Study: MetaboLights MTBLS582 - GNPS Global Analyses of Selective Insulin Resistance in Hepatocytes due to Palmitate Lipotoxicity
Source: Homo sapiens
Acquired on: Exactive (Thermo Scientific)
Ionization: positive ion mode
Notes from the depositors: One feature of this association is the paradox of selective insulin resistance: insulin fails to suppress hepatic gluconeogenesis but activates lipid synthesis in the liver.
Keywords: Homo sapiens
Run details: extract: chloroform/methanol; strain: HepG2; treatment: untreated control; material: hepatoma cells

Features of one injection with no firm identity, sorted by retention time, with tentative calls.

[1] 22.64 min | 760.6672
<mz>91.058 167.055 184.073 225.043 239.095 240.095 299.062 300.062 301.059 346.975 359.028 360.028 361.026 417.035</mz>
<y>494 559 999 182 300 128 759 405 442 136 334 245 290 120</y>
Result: Unassigned.

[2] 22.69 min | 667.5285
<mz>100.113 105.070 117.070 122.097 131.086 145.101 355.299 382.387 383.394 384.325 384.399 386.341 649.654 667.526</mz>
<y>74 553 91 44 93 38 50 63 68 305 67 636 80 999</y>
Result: Tentative composition C41H72NaO5+.
Fragment ions: m/z 105.070 C8H9+; m/z 117.070 C9H9+; m/z 131.086 C10H11+; m/z 145.101 C11H13+; m/z 355.299 C23H40NaO+; m/z 667.526 C41H72NaO5+ precursor

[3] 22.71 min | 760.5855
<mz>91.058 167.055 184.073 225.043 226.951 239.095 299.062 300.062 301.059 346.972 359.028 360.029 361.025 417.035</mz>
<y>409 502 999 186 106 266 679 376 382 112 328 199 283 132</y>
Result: Likely siloxane background ion.

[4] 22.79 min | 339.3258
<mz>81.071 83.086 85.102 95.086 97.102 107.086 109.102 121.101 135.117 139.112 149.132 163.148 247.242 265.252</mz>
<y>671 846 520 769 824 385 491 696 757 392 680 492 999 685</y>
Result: The ion is C22H43O2+.
Fragment ions: m/z 81.071 C6H9+; m/z 83.086 C6H11+; m/z 85.102 C6H13+; m/z 95.086 C7H11+; m/z 97.102 C7H13+; m/z 107.086 C8H11+; m/z 109.102 C8H13+; m/z 121.101 C9H13+; m/z 135.117 C10H15+; m/z 139.112 C9H15O+; m/z 149.132 C11H17+ (C11H26O2 lost); m/z 163.148 C12H19+ (C10H24O2 lost)

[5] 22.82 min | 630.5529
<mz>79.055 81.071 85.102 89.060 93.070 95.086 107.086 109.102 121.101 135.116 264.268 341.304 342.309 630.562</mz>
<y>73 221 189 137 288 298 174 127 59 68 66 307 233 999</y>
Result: Low-mass fragments fit 121.101 C9H13+, 109.102 C8H13+, 107.086 C8H11+, 95.086 C7H11+, 93.070 C7H9+, 89.060 C4H9O2+, 85.102 C6H13+, 81.071 C6H9+.

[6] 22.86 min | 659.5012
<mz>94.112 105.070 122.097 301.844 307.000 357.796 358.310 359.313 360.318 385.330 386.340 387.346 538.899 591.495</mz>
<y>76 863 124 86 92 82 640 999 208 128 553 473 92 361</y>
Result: Low-mass fragments fit 122.097 C8H12N+, 105.070 C8H9+.

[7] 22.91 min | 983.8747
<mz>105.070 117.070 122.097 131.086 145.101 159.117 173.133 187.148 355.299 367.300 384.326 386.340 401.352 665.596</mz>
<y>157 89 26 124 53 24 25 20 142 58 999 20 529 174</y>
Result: Low-mass fragments fit 131.086 C10H11+, 117.070 C9H9+, 105.070 C8H9+.

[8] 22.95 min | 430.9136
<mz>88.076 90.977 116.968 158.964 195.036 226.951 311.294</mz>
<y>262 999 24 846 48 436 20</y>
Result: Probably not a sample metabolite as such: salt cluster ion, C6H6O12Na7+.

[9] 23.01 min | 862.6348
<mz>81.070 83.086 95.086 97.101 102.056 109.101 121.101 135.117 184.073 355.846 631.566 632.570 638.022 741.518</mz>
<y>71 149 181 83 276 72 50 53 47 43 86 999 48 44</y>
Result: Low-mass fragments fit 135.117 C10H15+, 109.101 C8H13+, 102.056 C4H8NO2+, 97.101 C7H13+, 95.086 C7H11+, 83.086 C6H11+, 81.070 C6H9+.

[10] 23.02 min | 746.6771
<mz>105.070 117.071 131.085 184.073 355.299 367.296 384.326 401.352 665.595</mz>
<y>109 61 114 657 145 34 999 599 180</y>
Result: Low-mass fragments fit 117.071 C9H9+, 105.070 C8H9+.

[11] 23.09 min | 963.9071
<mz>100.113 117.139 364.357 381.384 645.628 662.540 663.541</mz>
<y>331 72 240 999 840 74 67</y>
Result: Low-mass fragments fit 117.139 C6H17N2+, 100.113 C6H14N+.

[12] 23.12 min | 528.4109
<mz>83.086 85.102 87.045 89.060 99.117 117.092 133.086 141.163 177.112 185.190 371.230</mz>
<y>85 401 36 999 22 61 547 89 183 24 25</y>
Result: [M+NH4]+ of C26H54O9; a weak lead is CCCCCCCCCCOCCOCCOCCOCCOCCOCCOCCOCCO or something close to it.
Fragment ions: m/z 83.086 C6H11+; m/z 85.102 C6H13+; m/z 89.060 C4H9O2+; m/z 117.092 C6H13O2+; m/z 133.086 C6H13O3+; m/z 141.163 C10H21+; m/z 177.112 C8H17O4+
Chance of each structure for C26H54O9 [M+NH4]+: CCCCCCCCCCOCCOCCOCCOCCOCCOCCOCCOCCO 47%; CC(C)CCCCCCCOCCOCCOCCOCCOCCOCCOCCOCCO 8%; CCCCCC(CCC)COCCOCCOCCOCCOCCOCCOCCOCCO 4%; not listed 41%

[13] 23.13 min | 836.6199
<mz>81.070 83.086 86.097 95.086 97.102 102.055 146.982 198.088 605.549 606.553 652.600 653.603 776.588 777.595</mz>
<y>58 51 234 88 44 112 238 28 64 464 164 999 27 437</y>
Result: Low-mass fragments fit 102.055 C4H8NO2+, 95.086 C7H11+, 86.097 C5H12N+, 83.086 C6H11+, 81.070 C6H9+.

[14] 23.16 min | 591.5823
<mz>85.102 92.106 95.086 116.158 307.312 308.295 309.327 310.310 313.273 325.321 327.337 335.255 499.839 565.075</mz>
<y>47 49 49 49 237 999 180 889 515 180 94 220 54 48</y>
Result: Ion C38H75N2O2+, likely [M+H]+ of C38H74N2O2; structure open.

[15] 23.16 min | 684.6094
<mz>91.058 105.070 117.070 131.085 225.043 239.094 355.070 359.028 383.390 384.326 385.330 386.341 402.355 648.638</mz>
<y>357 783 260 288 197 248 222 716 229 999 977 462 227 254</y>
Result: Low-mass fragments fit 131.085 C10H11+, 117.070 C9H9+, 105.070 C8H9+.

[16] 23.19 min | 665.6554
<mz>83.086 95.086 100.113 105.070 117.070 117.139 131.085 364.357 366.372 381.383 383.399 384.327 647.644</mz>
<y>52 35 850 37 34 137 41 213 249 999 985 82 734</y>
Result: Ion C42H85N2O3+, likely [M+H]+ of C42H84N2O3; structure open.

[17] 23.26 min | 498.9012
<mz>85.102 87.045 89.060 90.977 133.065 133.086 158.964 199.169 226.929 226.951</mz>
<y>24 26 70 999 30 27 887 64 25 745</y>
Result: Probably not a sample metabolite as such: salt cluster ion, C7H3O10F6Na6+.

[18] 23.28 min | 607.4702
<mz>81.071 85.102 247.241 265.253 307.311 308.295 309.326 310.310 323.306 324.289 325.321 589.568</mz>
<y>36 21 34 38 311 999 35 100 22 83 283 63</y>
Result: Tentative composition C35H68KO5+. This ion alone may not settle the call. Much of the strong signal is not assigned to this ion.

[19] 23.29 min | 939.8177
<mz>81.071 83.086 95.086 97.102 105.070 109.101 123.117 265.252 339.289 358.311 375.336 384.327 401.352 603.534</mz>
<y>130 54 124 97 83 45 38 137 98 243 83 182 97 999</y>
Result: Low-mass fragments fit 105.070 C8H9+, 97.102 C7H13+, 95.086 C7H11+, 83.086 C6H11+, 81.071 C6H9+.

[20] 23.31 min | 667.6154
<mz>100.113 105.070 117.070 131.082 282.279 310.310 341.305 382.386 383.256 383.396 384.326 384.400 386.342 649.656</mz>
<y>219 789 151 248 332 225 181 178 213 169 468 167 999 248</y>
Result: Low-mass fragments fit 131.082 C5H11N2O2+, 117.070 C9H9+, 105.070 C8H9+, 100.113 C6H14N+.

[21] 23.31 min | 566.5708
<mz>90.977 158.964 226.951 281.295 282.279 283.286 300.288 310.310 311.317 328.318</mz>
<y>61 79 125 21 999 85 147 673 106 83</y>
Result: The ion is C36H73N2O2+. What was isolated is the M+1 isotope of that ion.

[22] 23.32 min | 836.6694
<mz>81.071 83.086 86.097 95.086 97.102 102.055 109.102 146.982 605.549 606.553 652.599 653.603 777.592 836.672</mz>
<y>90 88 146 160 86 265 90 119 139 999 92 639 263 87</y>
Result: Probably SM 42:2;O2, C47H93N2O6P, as [M+Na]+. What was isolated is the M+1 isotope of that ion.

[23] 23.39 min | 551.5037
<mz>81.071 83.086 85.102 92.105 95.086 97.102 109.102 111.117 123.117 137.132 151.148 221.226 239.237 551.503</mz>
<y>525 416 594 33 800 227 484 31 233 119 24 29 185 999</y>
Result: Tentative composition C35H67O4+. Class: Glycerolipids.
Fragment ions: m/z 81.071 C6H9+; m/z 83.086 C6H11+; m/z 85.102 C6H13+; m/z 95.086 C7H11+; m/z 97.102 C7H13+; m/z 109.102 C8H13+; m/z 123.117 C9H15+; m/z 137.132 C10H17+; m/z 239.237 C16H31O+; m/z 551.503 C35H67O4+ precursor

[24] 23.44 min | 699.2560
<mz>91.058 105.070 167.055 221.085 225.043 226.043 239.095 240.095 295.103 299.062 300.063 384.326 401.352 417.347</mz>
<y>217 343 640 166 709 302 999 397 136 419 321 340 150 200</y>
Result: Low-mass fragments fit 105.070 C8H9+.

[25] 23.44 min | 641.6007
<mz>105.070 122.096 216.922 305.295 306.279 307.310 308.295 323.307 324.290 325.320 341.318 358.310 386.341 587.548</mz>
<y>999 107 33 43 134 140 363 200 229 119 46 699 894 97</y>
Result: Low-mass fragments fit 122.096 C8H12N+, 105.070 C8H9+.

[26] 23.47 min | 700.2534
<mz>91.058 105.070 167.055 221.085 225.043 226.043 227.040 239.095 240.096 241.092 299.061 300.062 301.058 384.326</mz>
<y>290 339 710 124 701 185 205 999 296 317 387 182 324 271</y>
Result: Low-mass fragments fit 105.070 C8H9+.

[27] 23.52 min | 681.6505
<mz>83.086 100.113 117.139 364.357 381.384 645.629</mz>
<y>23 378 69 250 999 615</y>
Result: The ion is C42H85N2O4+.

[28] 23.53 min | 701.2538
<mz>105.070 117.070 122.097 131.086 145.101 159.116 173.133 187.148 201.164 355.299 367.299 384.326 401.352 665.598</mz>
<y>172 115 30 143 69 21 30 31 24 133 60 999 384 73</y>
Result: Low-mass fragments fit 145.101 C11H13+, 131.086 C10H11+, 117.070 C9H9+, 105.070 C8H9+.

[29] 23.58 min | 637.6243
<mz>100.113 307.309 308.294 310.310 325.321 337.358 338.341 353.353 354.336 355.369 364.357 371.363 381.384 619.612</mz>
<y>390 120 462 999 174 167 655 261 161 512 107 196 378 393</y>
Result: Ion C40H81N2O3+, likely [M+H]+ of C40H80N2O3; structure open.
